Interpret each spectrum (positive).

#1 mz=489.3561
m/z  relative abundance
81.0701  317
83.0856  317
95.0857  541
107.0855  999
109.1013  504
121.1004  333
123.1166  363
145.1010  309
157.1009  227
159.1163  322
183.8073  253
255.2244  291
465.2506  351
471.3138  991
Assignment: Best ion formula, uncertain: C30H49O5+. RT = 4.8 min.
Fragment ions: 159.1163: C12H15+ | 157.1009: C12H13+ | 145.1010: C11H13+ | 123.1166: C9H15+ | 121.1004: C9H13+ | 109.1013: C8H13+ | 107.0855: C8H11+ | 95.0857: C7H11+ | 83.0856: C6H11+ | 81.0701: C6H9+

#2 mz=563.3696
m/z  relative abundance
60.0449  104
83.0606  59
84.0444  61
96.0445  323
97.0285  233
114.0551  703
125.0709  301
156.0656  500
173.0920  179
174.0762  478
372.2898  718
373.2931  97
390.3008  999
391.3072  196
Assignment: Small ions: 173.0920 C7H13N2O3+, 114.0551 C5H8NO2+, 96.0445 C5H6NO+, 84.0444 C4H6NO+, 83.0606 C4H7N2+, 60.0449 C2H6NO+. Ranked ion formulas (unconfirmed): C31H51N2O7+, score 0.30. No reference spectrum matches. RT = 4.7 min

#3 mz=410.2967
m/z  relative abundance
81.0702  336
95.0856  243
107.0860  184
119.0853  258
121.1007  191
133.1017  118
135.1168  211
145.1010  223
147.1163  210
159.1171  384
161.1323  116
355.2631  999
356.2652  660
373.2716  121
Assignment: Neutral losses: 3 H2O to 356.2652. Small ions: 161.1323 C12H17+, 159.1171 C12H15+, 147.1163 C11H15+, 145.1010 C11H13+, 135.1168 C10H15+, 133.1017 C10H13+, 121.1007 C9H13+, 119.0853 C9H11+, 107.0860 C8H11+, 95.0856 C7H11+, 81.0702 C6H9+. No confident formula. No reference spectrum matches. RT = 4.5 min

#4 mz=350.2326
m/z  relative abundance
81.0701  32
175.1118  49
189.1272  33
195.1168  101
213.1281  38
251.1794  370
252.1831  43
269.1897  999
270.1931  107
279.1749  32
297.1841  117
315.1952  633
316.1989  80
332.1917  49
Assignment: [M+NH4]+ of C20H28O4; a weak lead is CC(C)(O)c1ccc2c(c1)C(O)CC1C(C)(C(=O)O)CCCC21C or something close to it. RT = 4.6 min.
Fragment ions: 315.1952: C20H27O3+ (loss of H2O + NH3) | 297.1841: C20H25O2+ (loss of 2 H2O + NH3) | 269.1897: C19H25O+ (loss of CH7NO3) | 251.1794: C19H23+ (loss of CH9NO4) | 175.1118: C12H15O+ (loss of C8H17NO3)
Chance of each structure for C20H28O4 [M+NH4]+: CC(C)(O)c1ccc2c(c1)C(O)CC1C(C)(C(=O)O)CCCC21C (0.28) | CC(CO)c1ccc2c(c1)C(O)CC1C(C)(C(=O)O)CCCC21C (0.12) | 1beta,7beta-Dihydroxydehydroabietic acid, CC(C)c1ccc2c(c1)C(O)CC1C(C)(C(=O)O)CCC(O)C21C (0.05) | CC(C)(O)c1ccc2c(c1)CCC1C(C)(C(=O)O)CCC(O)C21C (0.03) | CC(O)(CO)c1ccc2c(c1)CCC1C(C)(C(=O)O)CCCC21C (0.03) | none of these (0.49)

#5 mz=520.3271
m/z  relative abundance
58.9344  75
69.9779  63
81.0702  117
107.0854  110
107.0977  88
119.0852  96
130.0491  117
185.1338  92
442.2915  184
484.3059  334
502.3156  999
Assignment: Best ion formula, uncertain: C29H46NO7+. RT = 4.9 min.
Fragment ions: 502.3156: C29H44NO6+ (loss of H2O) | 484.3059: C29H42NO5+ (loss of 2 H2O) | 442.2915: C24H42O7+• | 130.0491: C5H8NO3+ | 119.0852: C9H11+ | 107.0854: C8H11+ | 81.0702: C6H9+
Chance of each structure for C29H47NO8 [M+H-H2O]+: Sabadine, CC(=O)OC1CCC2(C)C(CCC3C2CC2(O)C4CN5CC(C)CCC5C(C)(O)C4(O)C(O)CC32O)C1O (0.11) | none of these (0.89)

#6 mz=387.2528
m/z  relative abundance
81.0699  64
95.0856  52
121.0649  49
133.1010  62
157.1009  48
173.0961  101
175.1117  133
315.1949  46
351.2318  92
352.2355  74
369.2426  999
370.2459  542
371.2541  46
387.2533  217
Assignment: Likely formula C24H34O4 ([M+H]+, ion C24H35O4+). RT = 4.8 min.
Fragment ions: 387.2533: C24H35O4+ (precursor) | 369.2426: C24H33O3+ (loss of H2O) | 351.2318: C24H31O2+ (loss of 2 H2O) | 315.1949: C20H27O3+ (loss of C4H8O) | 175.1117: C12H15O+ | 173.0961: C12H13O+ | 157.1009: C12H13+ | 133.1010: C10H13+ | 121.0649: C8H9O+ | 95.0856: C7H11+ | 81.0699: C6H9+

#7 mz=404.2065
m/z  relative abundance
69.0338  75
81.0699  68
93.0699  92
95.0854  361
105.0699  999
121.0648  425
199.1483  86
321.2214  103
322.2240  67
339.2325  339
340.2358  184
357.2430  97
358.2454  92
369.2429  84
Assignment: Small ions: 105.0699 C8H9+, 95.0854 C7H11+, 93.0699 C7H9+, 81.0699 C6H9+, 69.0338 C4H5O+. Ranked ion formulas (unconfirmed): C22H30NO6+, score 0.24. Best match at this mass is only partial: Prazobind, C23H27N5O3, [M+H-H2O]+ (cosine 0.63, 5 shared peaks). RT = 5.0 min

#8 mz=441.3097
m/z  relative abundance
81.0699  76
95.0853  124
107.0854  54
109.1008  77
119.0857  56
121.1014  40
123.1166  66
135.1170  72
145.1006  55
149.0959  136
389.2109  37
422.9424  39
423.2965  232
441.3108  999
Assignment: Small ions: 145.1006 C11H13+, 135.1170 C10H15+, 123.1166 C9H15+, 121.1014 C9H13+, 119.0857 C9H11+, 109.1008 C8H13+, 107.0854 C8H11+, 95.0853 C7H11+, 81.0699 C6H9+. No confident formula. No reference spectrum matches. RT = 5.3 min

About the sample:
Species: Rattus norvegicus
MS platform: maXis
Material: feces
Method: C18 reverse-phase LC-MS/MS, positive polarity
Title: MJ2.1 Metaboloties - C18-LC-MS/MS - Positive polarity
